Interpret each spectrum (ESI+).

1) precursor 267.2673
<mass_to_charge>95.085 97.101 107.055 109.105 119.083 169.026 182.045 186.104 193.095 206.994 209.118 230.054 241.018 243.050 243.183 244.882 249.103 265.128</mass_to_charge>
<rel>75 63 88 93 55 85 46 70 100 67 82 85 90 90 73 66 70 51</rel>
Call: Tentative composition C18H35O+. This ion alone may not settle the call. Some main peaks are unassigned, so the spectrum may be mixed. Elutes at 2.4 min.

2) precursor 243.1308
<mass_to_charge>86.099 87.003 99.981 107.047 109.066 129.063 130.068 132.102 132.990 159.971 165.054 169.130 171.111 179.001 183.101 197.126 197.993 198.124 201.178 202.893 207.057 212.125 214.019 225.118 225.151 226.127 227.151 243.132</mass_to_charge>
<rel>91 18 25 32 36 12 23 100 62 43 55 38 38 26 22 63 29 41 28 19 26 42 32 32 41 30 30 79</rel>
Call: Mass differences fit CH2O2 to 197.126, C2H2O3 to 169.130. Elutes at 2.2 min.

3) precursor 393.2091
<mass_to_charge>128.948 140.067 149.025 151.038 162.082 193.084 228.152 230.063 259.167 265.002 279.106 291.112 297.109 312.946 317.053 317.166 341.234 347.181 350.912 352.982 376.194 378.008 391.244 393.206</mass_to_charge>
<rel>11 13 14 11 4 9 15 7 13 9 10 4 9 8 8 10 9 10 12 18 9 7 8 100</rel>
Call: Ion formula C16H34NaO9+; adduct and structure open. This ion alone may not settle the call. Elutes at 2.5 min.

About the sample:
Sample origin: Homo sapiens
Acquired on: maXis
This injection: material: skin swab, Face; time: week 0; method: C18 positive ESI, maXis Q-TOF; treatment: personal products before study; clinical group: healthy
Study: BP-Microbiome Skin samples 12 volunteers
